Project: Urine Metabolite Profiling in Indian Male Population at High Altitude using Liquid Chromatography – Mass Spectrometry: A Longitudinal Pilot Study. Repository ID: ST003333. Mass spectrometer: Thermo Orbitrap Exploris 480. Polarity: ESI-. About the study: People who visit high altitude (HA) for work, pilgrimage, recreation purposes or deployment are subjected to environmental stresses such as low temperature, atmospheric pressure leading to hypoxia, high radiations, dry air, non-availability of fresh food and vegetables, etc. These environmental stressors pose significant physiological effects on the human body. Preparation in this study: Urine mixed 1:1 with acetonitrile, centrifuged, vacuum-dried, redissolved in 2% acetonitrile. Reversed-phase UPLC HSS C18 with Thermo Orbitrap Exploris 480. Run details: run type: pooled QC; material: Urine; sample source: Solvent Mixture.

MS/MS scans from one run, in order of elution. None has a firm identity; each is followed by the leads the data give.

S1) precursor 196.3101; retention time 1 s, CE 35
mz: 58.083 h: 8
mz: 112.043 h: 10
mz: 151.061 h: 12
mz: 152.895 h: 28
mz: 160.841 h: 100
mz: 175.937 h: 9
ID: Likely inorganic or metal-containing ion. Estimated probability 0.80.

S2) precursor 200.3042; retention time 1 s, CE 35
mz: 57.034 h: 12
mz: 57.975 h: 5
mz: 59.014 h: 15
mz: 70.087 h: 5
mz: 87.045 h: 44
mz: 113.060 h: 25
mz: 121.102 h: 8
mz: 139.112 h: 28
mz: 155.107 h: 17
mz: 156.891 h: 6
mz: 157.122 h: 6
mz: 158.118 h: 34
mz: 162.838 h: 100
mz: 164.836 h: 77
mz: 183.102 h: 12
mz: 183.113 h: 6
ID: No formula scored well. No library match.

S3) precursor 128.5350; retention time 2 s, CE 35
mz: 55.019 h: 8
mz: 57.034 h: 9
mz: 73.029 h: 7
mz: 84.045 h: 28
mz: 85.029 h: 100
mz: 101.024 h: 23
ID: No formula scored well. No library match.

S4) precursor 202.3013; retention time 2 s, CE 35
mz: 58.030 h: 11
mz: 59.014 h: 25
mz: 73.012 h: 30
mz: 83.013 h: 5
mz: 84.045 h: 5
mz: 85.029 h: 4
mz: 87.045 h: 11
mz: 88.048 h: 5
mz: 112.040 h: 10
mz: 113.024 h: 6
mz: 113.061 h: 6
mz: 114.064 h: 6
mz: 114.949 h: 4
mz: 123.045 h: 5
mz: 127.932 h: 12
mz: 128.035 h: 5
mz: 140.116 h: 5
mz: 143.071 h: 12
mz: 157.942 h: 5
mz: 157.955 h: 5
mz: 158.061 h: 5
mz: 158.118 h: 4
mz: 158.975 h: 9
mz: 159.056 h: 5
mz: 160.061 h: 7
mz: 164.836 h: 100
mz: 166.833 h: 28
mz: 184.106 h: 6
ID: No formula scored well. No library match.

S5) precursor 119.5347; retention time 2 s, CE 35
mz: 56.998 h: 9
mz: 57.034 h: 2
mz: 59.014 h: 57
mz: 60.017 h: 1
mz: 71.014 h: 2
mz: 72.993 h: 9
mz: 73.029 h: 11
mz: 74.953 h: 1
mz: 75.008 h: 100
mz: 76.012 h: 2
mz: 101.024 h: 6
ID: No formula scored well. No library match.

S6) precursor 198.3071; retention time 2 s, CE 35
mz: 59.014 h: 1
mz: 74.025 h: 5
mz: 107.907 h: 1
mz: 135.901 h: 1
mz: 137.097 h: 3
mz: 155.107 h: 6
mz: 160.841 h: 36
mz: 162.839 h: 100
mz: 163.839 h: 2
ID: No formula scored well. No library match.

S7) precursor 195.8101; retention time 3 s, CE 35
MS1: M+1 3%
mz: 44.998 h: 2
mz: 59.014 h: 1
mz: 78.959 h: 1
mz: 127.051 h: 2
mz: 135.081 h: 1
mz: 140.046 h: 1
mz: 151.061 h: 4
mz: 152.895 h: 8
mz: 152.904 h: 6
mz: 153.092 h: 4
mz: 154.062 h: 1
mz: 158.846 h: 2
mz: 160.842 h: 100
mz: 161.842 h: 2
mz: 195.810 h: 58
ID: Likely inorganic or metal-containing ion. Estimated probability 0.80.

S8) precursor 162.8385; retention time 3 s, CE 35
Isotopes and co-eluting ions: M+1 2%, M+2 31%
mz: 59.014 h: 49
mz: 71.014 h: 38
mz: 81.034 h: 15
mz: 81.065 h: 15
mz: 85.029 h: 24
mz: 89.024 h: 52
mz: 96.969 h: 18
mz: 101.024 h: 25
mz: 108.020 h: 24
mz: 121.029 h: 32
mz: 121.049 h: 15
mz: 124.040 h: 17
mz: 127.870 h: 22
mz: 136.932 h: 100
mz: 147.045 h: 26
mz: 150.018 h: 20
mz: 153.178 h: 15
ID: No formula scored well. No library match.

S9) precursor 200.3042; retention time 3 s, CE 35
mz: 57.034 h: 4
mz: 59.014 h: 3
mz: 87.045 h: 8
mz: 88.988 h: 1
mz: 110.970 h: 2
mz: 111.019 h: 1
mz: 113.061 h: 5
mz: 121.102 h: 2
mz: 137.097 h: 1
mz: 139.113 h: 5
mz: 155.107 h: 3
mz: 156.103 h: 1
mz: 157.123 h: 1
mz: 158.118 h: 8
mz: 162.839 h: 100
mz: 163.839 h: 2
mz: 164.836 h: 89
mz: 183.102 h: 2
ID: No formula scored well. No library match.

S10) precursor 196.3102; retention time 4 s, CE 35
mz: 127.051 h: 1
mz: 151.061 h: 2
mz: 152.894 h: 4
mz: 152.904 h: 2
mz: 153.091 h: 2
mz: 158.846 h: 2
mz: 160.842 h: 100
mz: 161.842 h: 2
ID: Likely inorganic or metal-containing ion. A better scan would help confirm this. Estimated probability 0.78.

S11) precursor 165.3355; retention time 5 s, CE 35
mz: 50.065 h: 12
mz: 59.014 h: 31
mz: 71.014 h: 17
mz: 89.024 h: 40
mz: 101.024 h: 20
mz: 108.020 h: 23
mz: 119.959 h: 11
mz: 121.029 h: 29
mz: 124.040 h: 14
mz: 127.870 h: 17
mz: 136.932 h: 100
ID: No formula scored well. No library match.

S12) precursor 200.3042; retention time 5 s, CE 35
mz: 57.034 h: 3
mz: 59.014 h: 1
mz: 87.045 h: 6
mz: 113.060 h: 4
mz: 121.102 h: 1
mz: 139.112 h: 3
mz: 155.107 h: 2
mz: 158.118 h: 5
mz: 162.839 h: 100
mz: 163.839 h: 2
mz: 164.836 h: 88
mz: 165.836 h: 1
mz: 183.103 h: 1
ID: No formula scored well. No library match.

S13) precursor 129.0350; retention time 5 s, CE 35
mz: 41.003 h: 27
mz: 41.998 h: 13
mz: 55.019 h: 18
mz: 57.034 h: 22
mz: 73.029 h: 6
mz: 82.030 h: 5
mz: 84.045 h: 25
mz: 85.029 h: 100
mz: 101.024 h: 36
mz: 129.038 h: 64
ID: No formula scored well. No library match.

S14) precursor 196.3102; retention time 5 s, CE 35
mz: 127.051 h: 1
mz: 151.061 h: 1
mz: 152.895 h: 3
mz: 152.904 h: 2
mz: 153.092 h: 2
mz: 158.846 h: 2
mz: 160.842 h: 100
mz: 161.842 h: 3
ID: Likely inorganic or metal-containing ion. A better scan would help confirm this. Estimated probability 0.78.

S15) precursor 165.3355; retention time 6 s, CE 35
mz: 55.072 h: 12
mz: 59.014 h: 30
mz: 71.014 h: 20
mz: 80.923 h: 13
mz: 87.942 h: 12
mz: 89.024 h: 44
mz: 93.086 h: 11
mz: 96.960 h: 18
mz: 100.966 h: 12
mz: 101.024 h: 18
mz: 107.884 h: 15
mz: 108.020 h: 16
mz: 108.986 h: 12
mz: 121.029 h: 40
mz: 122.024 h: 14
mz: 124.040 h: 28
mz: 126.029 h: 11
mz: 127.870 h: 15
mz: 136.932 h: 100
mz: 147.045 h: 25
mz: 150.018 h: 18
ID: No formula scored well. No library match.

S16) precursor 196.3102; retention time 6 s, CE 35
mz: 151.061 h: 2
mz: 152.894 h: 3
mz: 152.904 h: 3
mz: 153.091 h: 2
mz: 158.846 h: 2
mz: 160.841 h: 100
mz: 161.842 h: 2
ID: Likely inorganic or metal-containing ion. A better scan would help confirm this. Estimated probability 0.78.

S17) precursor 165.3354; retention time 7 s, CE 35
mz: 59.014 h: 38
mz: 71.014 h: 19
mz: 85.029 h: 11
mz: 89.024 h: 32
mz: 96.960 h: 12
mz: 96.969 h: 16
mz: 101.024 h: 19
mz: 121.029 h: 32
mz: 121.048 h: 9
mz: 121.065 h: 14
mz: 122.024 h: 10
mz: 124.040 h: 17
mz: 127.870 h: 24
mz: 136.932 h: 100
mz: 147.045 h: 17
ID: No formula scored well. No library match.

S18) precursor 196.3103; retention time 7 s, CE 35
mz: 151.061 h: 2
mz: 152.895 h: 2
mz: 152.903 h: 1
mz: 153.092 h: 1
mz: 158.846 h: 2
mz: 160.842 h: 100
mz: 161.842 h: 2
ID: Likely inorganic or metal-containing ion. A better scan would help confirm this. Estimated probability 0.78.

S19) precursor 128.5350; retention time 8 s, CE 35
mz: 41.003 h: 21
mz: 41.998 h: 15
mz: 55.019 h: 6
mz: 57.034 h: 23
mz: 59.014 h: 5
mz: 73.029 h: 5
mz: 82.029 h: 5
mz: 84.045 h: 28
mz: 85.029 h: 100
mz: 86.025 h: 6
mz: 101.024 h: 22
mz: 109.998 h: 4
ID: No formula scored well. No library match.
